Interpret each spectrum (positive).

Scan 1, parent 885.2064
332.074|100.0;136.062|68.3 = C5H6N5+;263.138|38.1;152.057|23.8 = C5H6N5O+;216.089|12.7;734.163|11.1;137.065|9.9;112.049|9.7;232.080|9.6;161.059|9.0;333.082|8.8;187.102|8.5;264.137|7.3;885.206|7.2 = C30H39N12O16P2+ precursor;556.149|7.0;412.101|6.7;882.445|5.5;243.099|5.4;262.119|4.9;652.112|4.9;113.054|4.3;204.089|4.2
Result: [M+H]+ of C30H38N12O16P2; a weak lead is Cc1cn(C2CC(OP(=O)(O)OCC3OC(n4cnc5c(N)ncnc54)CC3OP(=O)(O)OCC3OC(n4cnc5c(=O)[nH]c(N)nc54)CC3O)C(CO)O2)c(=O)[nH]c1=O or something close to it. Likely class: Pyrimidine nucleotides. tR 2.6 min.
Structure candidates for C30H38N12O16P2 [M+H]+, most likely first: 0.34 Cc1cn(C2CC(OP(=O)(O)OCC3OC(n4cnc5c(N)ncnc54)CC3OP(=O)(O)OCC3OC(n4cnc5c(=O)[nH]c(N)nc54)CC3O)C(CO)O2)c(=O)[nH]c1=O; 0.19 Cc1cn(C2CC(O)C(COP(=O)(O)OC3CC(n4cnc5c(=O)[nH]c(N)nc54)OC3COP(=O)(O)OC3CC(n4cnc5c(N)ncnc54)OC3CO)O2)c(=O)[nH]c1=O; 0.15 Cc1cn(C2CC(OP(=O)(O)OCC3OC(n4cnc5c(=O)[nH]c(N)nc54)CC3OP(=O)(O)OCC3OC(n4cnc5c(N)ncnc54)CC3O)C(CO)O2)c(=O)[nH]c1=O; 0.04 Cc1cn(C2CC(O)C(COP(=O)(O)OC3CC(n4cnc5c(N)ncnc54)OC3COP(=O)(O)OC3CC(n4cnc5c(=O)[nH]c(N)nc54)OC3CO)O2)c(=O)[nH]c1=O; 0.28 other

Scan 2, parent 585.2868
155.082|100.0 = C7H11N2O2+;252.134|59.4 = C12H18N3O3+;323.206|41.3;136.061|37.1;127.088|34.0 = C6H11N2O+;216.086|19.5 = C9H14NO5+;224.138|16.9;585.279|16.2;197.127|14.1 = C8H15N5O+•;351.199|13.5 = C12H27N6O6+;438.233|13.5;330.130|13.1 = C13H20N3O7+;187.110|12.5 = C11H13N3+•;169.133|11.4 = C9H17N2O+;212.101|9.6;253.133|9.4 = C16H17N2O+;241.079|9.1 = C5H13N4O7+;431.212|8.1;156.081|8.1 = C11H10N+;110.072|7.8 = C5H8N3+;355.155|7.5;112.051|7.2 = C4H6N3O+
Result: C25H41N6O10+; most likely C25H40N6O10 as [M+H]+. No structure assigned. tR 2.6 min.
Structure candidates for C25H40N6O10 [M+H]+, most likely first: 0.18 CC(C)C(NC(=O)C1CCCN1C(=O)C1CCCN1C(=O)CN)C(=O)NC(CO)C(=O)NC(CCC(=O)O)C(=O)O (in silico); 0.82 other

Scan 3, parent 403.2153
102.055|100.0 = C4H8NO2+;159.077|81.7 = C6H11N2O3+;141.066|80.6 = C6H9N2O2+;187.071|69.8 = C7H11N2O4+;136.063|69.3 = C7H8N2O+•;86.096|47.6 = C5H12N+;175.112|47.5 = C12H15O+;116.071|43.4 = C5H10NO2+;189.087|41.7 = C7H13N2O4+;143.120|40.4;187.106|38.6;152.057|35.9 = C7H8N2O2+•;129.104|35.1;199.110|32.7 = C12H13N3+•;201.123|30.0 = C9H17N2O3+;173.093|29.6 = C7H13N2O3+;126.057|28.7;130.086|26.4 = C6H12NO2+;185.164|25.2 = C10H21N2O+;191.101|24.8;201.085|24.0;124.044|23.0
Result: Best ion formula, uncertain: C17H31N4O7+. A better scan would help confirm this. tR 2.6 min.

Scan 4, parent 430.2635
147.076|100.0 = C5H11N2O3+;130.050|81.9 = C5H8NO3+;143.117|47.4 = C7H15N2O+;152.057|41.6 = C5H6N5O+;86.098|33.6;171.112|21.2 = C8H15N2O2+;112.051|20.6 = C4H6N3O+;129.102|13.6 = C6H13N2O+;157.133|12.6;102.056|10.2 = C4H8NO2+;260.161|9.8 = C11H22N3O4+ (C8H14N2O2 lost);84.046|8.6;116.070|8.6 = C5H10NO2+;173.128|8.0 = C8H17N2O2+;135.030|6.6 = C5H3N4O+;101.071|6.4 = C4H9N2O+;148.078|5.3;159.075|4.8;141.104|4.8;136.075|4.8;153.041|4.7 = C5H5N4O2+;203.104|4.7 = C8H15N2O4+
Result: C19H36N5O6+; most likely C19H35N5O6 as [M+H]+. No structure assigned. tR 2.6 min.

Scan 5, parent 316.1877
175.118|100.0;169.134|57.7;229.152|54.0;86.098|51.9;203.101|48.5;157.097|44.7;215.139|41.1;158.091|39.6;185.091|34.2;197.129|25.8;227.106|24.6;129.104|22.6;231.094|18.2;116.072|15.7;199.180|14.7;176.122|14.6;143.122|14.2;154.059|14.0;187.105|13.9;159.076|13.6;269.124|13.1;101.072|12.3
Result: Fragments with one fitting formula: 169.134 C9H17N2O+, 159.076 C6H11N2O3+. tR 2.6 min.

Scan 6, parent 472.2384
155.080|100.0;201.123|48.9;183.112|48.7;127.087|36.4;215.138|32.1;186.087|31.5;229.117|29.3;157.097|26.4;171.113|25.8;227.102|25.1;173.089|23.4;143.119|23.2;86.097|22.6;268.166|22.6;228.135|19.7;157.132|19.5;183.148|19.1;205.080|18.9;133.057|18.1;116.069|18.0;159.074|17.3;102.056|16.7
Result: Fragments with one fitting formula: 157.097 C7H13N2O2+, 86.097 C5H12N+. tR 2.6 min.

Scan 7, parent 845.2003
332.074|100.0;136.062|82.5 = C5H6N5+;216.086|20.7;192.073|18.2;333.075|15.8;734.144|11.2;243.132|10.6;514.137|9.0;402.276|7.8;216.142|7.0;217.088|6.7;232.089|6.3;245.119|6.2;213.119|5.8 = C5H17N4O5+;112.050|5.7 = C4H6N3O+;169.097|5.6 = C8H13N2O2+;147.072|5.3;432.186|5.0;716.143|5.0;446.159|4.9;329.185|4.9;474.209|4.7
Result: Best ion formula, uncertain: C29H39N10O16P2+. tR 2.6 min.
Structure candidates for C29H38N10O16P2 [M+H]+, most likely first: 0.40 CC1C(=O)NC(=O)N2C3CC(OP(=O)(O)OCC4OC(n5ccc(N)nc5=O)CC4O)C(O3)C(OP(=O)(O)OC3CC(n4cnc5c(N)ncnc54)OC3CO)C12; 0.05 Cc1cn(C2CC(OP(=O)(O)OCC3OC(n4cnc5c(N)ncnc54)CC3O)C(COP(=O)(O)OC3CC(n4ccc(N)nc4=O)OC3CO)O2)c(=O)[nH]c1=O; 0.03 Cc1cn(C2CC(C(OP(=O)(O)O)C3OC(n4cnc5c(N)ncnc54)CC3O)C(COP(=O)(O)OC3CC(n4ccc(N)nc4=O)OC3CO)O2)c(=O)[nH]c1=O; 0.52 other

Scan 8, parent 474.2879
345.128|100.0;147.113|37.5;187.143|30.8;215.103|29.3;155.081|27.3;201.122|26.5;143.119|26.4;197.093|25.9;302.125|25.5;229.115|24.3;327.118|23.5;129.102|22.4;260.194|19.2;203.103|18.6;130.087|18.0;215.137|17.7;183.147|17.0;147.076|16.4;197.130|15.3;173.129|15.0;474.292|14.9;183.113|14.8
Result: Fragments with one fitting formula: 147.113 C6H15N2O2+, 130.087 C6H12NO2+. tR 2.6 min.

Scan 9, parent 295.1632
120.081|100.0 = C8H10N+ (C7H13NO4 lost);166.086|31.9 = C9H12NO2+ (C6H11NO2 lost);110.073|31.1;136.078|30.4;84.082|14.3;119.049|12.8 = C8H7O+ (C7H16N2O3 lost);86.097|12.6 = C5H12N+;175.118|12.2;103.056|9.6;129.101|9.4;147.113|9.0 = C6H15N2O2+ (C9H8O2 lost);116.070|8.9;84.046|8.8;182.084|8.4;158.091|7.5;141.066|7.4 = C6H9N2O2+ (C9H14O2 lost);96.049|7.1;101.070|6.8 = C4H9N2O+ (C11H14O3 lost);91.052|6.7;277.093|6.6;121.083|6.5;143.114|6.5
Result: C15H23N2O4+; most likely C15H22N2O4 as [M+H]+. No structure assigned. Likely class: Carboxylic acids and derivatives. tR 2.7 min.

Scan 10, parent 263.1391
120.081|100.0 = C8H10N+ (C6H9NO3 lost);103.055|30.1 = C8H7+ (C6H12N2O3 lost);84.082|18.3;91.056|17.5;110.072|12.8;84.046|8.7;143.074|8.6;182.064|8.6;111.072|7.3;143.114|7.0;83.063|6.5;159.097|5.9;112.084|5.8;133.033|5.5;125.067|5.4;165.058|5.2;176.024|5.2;201.041|5.0;132.040|5.0;86.098|4.9;156.077|4.6;157.991|4.5
Result: Best ion formula, uncertain: C14H19N2O3+. May be an in-source fragment. tR 2.7 min.

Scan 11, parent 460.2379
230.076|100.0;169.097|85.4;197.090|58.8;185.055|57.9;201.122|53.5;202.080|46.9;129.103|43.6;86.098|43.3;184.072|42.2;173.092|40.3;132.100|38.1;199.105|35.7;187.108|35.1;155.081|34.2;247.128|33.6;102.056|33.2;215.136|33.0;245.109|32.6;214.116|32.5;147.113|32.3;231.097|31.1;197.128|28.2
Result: Fragments with one fitting formula: 147.113 C6H15N2O2+, 129.103 C6H13N2O+. tR 2.7 min.

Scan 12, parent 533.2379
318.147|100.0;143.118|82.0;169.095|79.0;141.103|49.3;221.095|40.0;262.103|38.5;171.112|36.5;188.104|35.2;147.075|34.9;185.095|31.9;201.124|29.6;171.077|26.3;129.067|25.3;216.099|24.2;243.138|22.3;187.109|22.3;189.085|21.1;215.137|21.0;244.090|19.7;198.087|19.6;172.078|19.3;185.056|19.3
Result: Fragments with one fitting formula: 171.077 C7H11N2O3+. tR 2.7 min.

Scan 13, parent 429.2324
215.139|100.0 = C10H19N2O3+;185.091|23.7;216.142|13.5;187.106|12.7;201.123|11.7 = C9H17N2O3+;147.076|11.0 = C5H11N2O3+;213.086|10.4;169.097|9.0 = C8H13N2O2+;217.119|8.3 = C9H17N2O4+;227.101|7.9;203.103|7.3 = C8H15N2O4+;175.120|7.2 = C6H15N4O2+;169.133|6.9 = C9H17N2O+;116.070|6.8 = C5H10NO2+;157.133|6.7 = C8H17N2O+;110.072|6.7 = C5H8N3+;201.080|6.6;129.104|6.5;245.113|6.3 = C10H17N2O5+ (C9H16N2O2 lost);185.165|6.2 = C10H21N2O+;225.117|6.0;200.105|5.0
Result: Best ion formula, uncertain: C19H33N4O7+. A better scan would help confirm this. tR 2.7 min.

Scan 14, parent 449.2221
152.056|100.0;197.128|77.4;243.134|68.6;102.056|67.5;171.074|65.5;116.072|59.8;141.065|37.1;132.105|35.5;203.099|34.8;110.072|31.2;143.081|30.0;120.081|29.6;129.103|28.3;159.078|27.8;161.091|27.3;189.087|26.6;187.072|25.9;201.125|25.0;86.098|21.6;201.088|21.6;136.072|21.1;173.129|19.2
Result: Fragments with one fitting formula: 143.081 C6H11N2O2+, 129.103 C6H13N2O+, 120.081 C8H10N+. tR 2.7 min.

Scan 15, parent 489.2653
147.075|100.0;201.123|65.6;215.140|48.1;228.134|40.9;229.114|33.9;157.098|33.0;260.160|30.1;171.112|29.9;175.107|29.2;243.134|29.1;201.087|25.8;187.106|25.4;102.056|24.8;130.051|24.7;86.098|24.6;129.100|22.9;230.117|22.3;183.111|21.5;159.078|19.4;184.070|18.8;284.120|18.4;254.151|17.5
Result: Fragments with one fitting formula: 130.051 C5H8NO3+, 102.056 C4H8NO2+. tR 2.7 min.

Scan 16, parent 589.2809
258.106|100.0;329.143|60.3;129.066|53.7 = C5H9N2O2+;102.056|52.5;173.094|41.6;261.142|36.8;201.086|34.3 = C8H13N2O4+;148.063|27.2 = C8H8N2O+•;197.128|25.4 = C10H17N2O2+;185.090|25.0;215.139|22.4 = C10H19N2O3+;227.101|22.3;414.236|21.5;187.071|20.5 = C7H11N2O4+;242.148|20.5 = C9H18N6O2+•;129.105|20.2;101.068|19.9;229.119|19.5;187.106|19.2;185.128|18.1 = C9H17N2O2+;86.098|17.7;243.142|17.5
Result: C24H41N6O11+; most likely C24H40N6O11 as [M+H]+. No structure assigned. A better scan would help confirm this. tR 2.7 min.

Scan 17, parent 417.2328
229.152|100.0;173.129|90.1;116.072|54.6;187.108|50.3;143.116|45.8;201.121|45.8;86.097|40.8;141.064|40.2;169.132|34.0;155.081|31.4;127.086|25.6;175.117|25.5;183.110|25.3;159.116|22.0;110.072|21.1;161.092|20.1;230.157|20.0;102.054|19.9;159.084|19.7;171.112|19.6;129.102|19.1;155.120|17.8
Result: Fragments with one fitting formula: 102.054 C4H8NO2+, 86.097 C5H12N+. tR 2.8 min.

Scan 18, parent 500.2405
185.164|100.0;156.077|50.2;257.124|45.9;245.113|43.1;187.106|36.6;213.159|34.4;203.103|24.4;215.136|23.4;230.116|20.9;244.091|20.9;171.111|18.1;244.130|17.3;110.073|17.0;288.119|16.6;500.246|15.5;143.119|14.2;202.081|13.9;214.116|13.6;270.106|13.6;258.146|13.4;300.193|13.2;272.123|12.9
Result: Fragments with one fitting formula: 143.119 C7H15N2O+. tR 2.8 min.

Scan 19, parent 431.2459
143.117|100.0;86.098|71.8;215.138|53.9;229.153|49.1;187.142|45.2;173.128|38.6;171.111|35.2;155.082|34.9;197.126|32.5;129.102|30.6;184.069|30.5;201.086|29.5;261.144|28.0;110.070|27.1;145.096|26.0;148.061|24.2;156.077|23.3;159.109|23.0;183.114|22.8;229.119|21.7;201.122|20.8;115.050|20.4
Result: Fragments with one fitting formula: 115.050 C4H7N2O2+. tR 2.8 min.

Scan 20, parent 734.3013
244.128|100.0;129.104|93.1;734.303|88.0 = C29H48N7O13S+ precursor;226.117|66.1;362.137|58.5;355.160|33.8;651.300|32.4;213.087|31.5 = C9H13N2O4+;171.111|27.0;652.283|21.7;732.416|19.4;227.103|18.8;732.370|18.4;244.092|18.3 = C9H14N3O5+;441.193|18.1;240.132|16.9;242.152|16.7;187.107|14.1;373.168|13.6;370.182|13.1;585.260|12.7;265.083|12.4
Result: C29H48N7O13S+; most likely C29H47N7O13S as [M+H]+. No structure assigned. A better scan would help confirm this. tR 2.8 min.

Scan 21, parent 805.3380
805.342|100.0 = C32H53N8O14S+ precursor;129.103|63.9 = C6H13N2O+;244.129|42.4 = C10H18N3O4+;433.173|36.2;213.085|18.7;373.169|16.9;226.116|14.4;355.160|12.2;344.128|9.4;434.174|8.6;470.225|7.5;245.127|7.1 = C10H13N8+;229.157|6.9 = C14H19N3+•;585.289|6.1;435.169|6.0;585.249|5.8;717.287|5.7 = C28H45N8O12S+ (C4H8O2 lost);185.092|5.6 = C8H13N2O3+;472.232|4.7;561.256|4.6;803.371|4.5;716.299|4.5
Result: Best ion formula, uncertain: C32H53N8O14S+. tR 2.8 min.

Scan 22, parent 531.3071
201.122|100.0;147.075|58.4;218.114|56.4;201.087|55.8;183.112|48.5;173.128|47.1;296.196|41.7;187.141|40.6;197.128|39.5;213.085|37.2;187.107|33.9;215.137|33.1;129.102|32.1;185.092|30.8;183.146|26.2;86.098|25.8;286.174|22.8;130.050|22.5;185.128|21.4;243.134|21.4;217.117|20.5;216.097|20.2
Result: Fragments with one fitting formula: 130.050 C5H8NO3+. tR 2.8 min.

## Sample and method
Species: Mus musculus
Instrument: maXis 4G
Run details: material: jejunum; extract: methanol-water (7:3); treatment: glycocholic acid gavage
Study: Bile acids gavage experiment
